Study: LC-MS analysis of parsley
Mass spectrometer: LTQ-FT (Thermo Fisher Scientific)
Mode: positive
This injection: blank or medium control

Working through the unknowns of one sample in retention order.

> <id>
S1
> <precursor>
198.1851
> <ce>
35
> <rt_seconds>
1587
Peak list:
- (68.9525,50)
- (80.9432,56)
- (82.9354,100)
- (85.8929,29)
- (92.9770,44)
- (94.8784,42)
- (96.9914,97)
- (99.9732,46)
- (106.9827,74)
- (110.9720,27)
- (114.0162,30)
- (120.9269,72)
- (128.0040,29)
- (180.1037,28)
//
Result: Best ion formula, uncertain: C12H24NO+. Much of the strong signal is not assigned to this ion.

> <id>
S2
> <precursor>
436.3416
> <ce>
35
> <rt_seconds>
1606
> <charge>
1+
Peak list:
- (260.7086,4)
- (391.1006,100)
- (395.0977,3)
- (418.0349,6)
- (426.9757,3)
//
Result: Best ion formula, uncertain: C26H46NO4+. Much of the strong signal is not assigned to this ion.

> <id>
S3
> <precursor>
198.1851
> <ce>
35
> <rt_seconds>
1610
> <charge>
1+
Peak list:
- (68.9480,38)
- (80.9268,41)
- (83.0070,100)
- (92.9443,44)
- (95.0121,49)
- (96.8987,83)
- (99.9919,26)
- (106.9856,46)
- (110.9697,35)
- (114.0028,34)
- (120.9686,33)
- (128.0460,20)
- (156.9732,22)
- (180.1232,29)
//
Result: Best ion formula, uncertain: C12H24NO+. Much of the strong signal is not assigned to this ion.

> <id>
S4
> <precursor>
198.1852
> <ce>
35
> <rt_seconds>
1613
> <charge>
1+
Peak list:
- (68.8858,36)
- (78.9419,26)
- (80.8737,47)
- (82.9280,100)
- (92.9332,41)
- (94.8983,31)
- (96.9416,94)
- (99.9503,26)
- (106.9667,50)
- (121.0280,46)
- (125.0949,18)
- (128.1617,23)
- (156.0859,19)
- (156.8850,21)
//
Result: Best ion formula, uncertain: C12H24NO+. Much of the strong signal is not assigned to this ion.

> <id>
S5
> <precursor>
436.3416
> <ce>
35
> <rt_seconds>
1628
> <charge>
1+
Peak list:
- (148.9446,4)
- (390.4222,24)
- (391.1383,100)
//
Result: Best ion formula, uncertain: C26H46NO4+. Much of the strong signal is not assigned to this ion.

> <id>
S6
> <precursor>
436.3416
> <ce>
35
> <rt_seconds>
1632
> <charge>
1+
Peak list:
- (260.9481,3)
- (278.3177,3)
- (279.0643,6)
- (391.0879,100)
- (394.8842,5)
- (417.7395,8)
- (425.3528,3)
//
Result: Best ion formula, uncertain: C26H46NO4+. Much of the strong signal is not assigned to this ion.

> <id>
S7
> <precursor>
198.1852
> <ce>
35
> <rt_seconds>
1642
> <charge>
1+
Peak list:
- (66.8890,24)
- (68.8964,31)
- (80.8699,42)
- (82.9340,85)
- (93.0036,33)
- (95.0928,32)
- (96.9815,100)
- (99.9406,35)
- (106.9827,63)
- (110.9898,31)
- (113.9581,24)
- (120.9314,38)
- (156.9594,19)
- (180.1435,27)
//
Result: Best ion formula, uncertain: C12H24NO+. Much of the strong signal is not assigned to this ion.

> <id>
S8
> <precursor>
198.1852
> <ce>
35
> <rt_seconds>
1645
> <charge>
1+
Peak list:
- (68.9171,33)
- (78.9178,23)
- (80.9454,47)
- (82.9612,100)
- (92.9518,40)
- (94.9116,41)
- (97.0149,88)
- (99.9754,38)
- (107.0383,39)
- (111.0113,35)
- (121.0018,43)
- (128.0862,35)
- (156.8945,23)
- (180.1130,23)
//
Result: Best ion formula, uncertain: C12H24NO+. Much of the strong signal is not assigned to this ion.

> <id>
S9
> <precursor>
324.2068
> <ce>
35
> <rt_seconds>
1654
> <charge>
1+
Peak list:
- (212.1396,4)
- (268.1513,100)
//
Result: Best ion formula, uncertain: C20H26N3O+. This scan alone may not settle the call. Much of the strong signal is not assigned to this ion.

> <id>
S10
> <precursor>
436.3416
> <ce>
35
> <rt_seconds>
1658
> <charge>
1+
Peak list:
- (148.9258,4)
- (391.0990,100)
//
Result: Best ion formula, uncertain: C26H46NO4+. Much of the strong signal is not assigned to this ion.

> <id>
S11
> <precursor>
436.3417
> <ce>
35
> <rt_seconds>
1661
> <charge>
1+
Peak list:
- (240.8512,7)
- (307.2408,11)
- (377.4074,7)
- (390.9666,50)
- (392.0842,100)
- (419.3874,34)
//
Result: Best ion formula, uncertain: C26H46NO4+. Much of the strong signal is not assigned to this ion.

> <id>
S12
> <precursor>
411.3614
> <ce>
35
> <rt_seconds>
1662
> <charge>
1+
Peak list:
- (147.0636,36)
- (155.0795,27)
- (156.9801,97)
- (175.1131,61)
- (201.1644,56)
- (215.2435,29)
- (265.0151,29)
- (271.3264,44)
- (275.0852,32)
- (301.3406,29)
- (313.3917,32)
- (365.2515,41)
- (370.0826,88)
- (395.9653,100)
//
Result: Best ion formula, uncertain: C29H47O+. This scan alone may not settle the call. Much of the strong signal is not assigned to this ion.

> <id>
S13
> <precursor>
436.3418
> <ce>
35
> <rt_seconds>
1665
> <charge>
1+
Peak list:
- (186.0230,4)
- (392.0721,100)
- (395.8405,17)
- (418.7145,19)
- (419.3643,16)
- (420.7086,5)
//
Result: Best ion formula, uncertain: C26H46NO4+. Much of the strong signal is not assigned to this ion.

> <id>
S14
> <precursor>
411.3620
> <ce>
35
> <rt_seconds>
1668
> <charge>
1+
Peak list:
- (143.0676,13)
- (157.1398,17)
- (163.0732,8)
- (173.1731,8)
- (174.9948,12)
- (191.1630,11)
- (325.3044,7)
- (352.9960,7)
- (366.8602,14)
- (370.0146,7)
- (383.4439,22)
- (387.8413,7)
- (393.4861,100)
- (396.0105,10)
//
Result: Best ion formula, uncertain: C29H47O+. This scan alone may not settle the call. Much of the strong signal is not assigned to this ion.

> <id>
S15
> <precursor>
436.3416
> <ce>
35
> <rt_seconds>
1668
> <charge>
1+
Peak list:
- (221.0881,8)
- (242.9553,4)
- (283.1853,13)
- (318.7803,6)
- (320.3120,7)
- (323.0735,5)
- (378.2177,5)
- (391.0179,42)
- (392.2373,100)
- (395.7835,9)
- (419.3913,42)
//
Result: Best ion formula, uncertain: C26H46NO4+. Much of the strong signal is not assigned to this ion.
